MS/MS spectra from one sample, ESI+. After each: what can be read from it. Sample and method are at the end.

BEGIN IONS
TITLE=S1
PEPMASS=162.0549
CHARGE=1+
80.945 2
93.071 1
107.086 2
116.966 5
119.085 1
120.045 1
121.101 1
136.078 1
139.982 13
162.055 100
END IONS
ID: Tentative composition C9H8NO2+. This scan alone may not settle the call. RT 147 s.

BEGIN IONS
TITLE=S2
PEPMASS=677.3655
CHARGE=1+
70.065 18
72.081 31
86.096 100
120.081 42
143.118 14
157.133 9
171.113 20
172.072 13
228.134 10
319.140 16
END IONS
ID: Fragments with one fitting formula: 120.081 C8H10N+, 86.096 C5H12N+, 72.081 C4H10N+, 70.065 C4H8N+. RT 149 s.

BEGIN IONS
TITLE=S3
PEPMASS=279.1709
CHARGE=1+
70.065 10 C4H8N+
72.081 29 C4H10N+
84.081 12 C5H10N+
86.096 71 C5H12N+
120.081 100 C8H10N+
121.084 10
180.102 22 C10H14NO2+ (loss of C5H9NO)
217.097 17 C12H13N2O2+ (loss of C3H10O)
235.108 76 C12H15N2O3+ (loss of C3H8)
279.175 9
END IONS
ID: Ion C15H23N2O3+, likely [M+H]+ of C15H22N2O3; structure open. Class: Carboxylic acids and derivatives. (p = 0.94). RT 149 s.
Ranked candidates for C15H22N2O3 [M+H]+: COC(=O)C(Cc1ccccc1)NC(=O)C(N)C(C)C, p=0.20; other, p=0.80

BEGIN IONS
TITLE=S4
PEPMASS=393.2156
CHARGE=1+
70.065 27 C4H8N+
72.081 23 C4H10N+
84.081 15 C5H10N+
86.096 100 C5H12N+
120.081 60 C8H10N+
129.102 10 C6H13N2O+
166.086 10 C9H12NO2+
183.113 13 C9H15N2O2+
200.140 38 C9H18N3O2+
234.124 21 C12H16N3O2+
END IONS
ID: [M+H]+ of C19H28N4O5; a weak lead is Asn-Leu-Phe, CC(C)CC(NC(=O)C(N)CC(N)=O)C(=O)NC(Cc1ccccc1)C(=O)O or something close to it. This scan alone may not settle the call. (p = 0.51). RT 149 s.

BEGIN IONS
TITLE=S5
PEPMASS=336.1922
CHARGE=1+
70.065 18 C4H8N+
75.056 15 C2H7N2O+
86.096 70 C5H12N+
120.081 51 C8H10N+
136.062 21
143.118 100 C7H15N2O+
148.062 14 C5H10NO4+
166.086 31 C9H12NO2+
171.113 18 C8H15N2O2+
204.125 38 C9H18NO4+
END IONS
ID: [M+H]+ of C17H25N3O4; a weak lead is Gly-Leu-Phe, CC(C)CC(NC(=O)CN)C(=O)NC(Cc1ccccc1)C(=O)O or something close to it. (p = 0.52). RT 149 s.
Ranked candidates for C17H25N3O4 [M+H]+: Gly-Ile-Phe, CCC(C)C(NC(=O)CN)C(=O)NC(Cc1ccccc1)C(=O)O, p=0.22; Gly-Leu-Phe, CC(C)CC(NC(=O)CN)C(=O)NC(Cc1ccccc1)C(=O)O, p=0.19; other, p=0.59

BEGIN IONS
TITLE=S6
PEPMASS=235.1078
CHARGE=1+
147.092 13 C9H11N2+ (loss of C3H4O3)
161.107 3 C10H13N2+ (loss of C2H2O3)
173.071 3 C10H9N2O+ (loss of C2H6O2)
189.102 12 C11H13N2O+ (loss of CH2O2)
191.082 50 C10H11N2O2+ (loss of C2H4O)
192.085 7
217.097 71 C12H13N2O2+ (loss of H2O)
218.101 11
235.108 100 precursor
END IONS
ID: [M+H]+ of C12H14N2O3; best candidate, uncertain: 4-(2-hydroxyethyl)-6,7-dimethyl-1H-quinoxaline-2,3-dione, Cc1cc2[nH]c(=O)c(=O)n(CCO)c2cc1C. (p = 0.56). RT 150 s.
Ranked candidates for C12H14N2O3 [M+H]+: 4-(2-hydroxyethyl)-6,7-dimethyl-1H-quinoxaline-2,3-dione, Cc1cc2[nH]c(=O)c(=O)n(CCO)c2cc1C, p=0.56; other, p=0.44

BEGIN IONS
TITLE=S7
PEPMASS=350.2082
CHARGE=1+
70.065 12 C4H8N+
72.081 7 C4H10N+
86.097 100 C5H12N+
120.081 29 C8H10N+
157.134 61 C8H17N2O+
158.137 6
166.086 24 C9H12NO2+
185.129 27 C9H17N2O2+
237.123 9 C12H17N2O3+
248.139 8 C13H18N3O2+
END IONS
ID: [M+H]+ of C18H27N3O4; probably Ile-Ala-Phe, CCC(C)C(N)C(=O)NC(C)C(=O)NC(Cc1ccccc1)C(=O)O or a near isomer. Class: Polypeptides. (p = 0.71). RT 150 s.
Ranked candidates for C18H27N3O4 [M+H]+: Ile-Ala-Phe, CCC(C)C(N)C(=O)NC(C)C(=O)NC(Cc1ccccc1)C(=O)O, p=0.71; Leu-Ala-Phe, CC(C)CC(N)C(=O)NC(C)C(=O)NC(Cc1ccccc1)C(=O)O, p=0.06; other, p=0.23

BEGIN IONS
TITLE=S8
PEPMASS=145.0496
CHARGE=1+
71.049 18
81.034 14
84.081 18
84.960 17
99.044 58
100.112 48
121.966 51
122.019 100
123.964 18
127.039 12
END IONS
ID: Losses from the precursor: H2O to 127.039, CH2O2 to 99.044, CH2O2 + H2O to 81.034, C2H2O3 to 71.049. RT 150 s.

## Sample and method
Organism or sample type: Mus musculus
Mass spectrometer: Q-Exactive
Preparation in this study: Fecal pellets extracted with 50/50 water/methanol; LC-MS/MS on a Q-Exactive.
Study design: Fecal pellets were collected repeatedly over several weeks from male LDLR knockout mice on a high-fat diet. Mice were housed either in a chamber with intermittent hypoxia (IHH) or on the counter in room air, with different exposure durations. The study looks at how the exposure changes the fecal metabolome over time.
Sample: latitude and longitude as deposited: 32.84 N, 117.26 W; setting: In chamber; genotype: LDLR knockout; cage: 2; extract: 50/50 water/methanol; time: collection 1; treatment: intermittent hypoxia (IHH); material: feces; dose: 8 weeks; medium: high-fat diet
Dataset: Mouse Fecal Metabolites
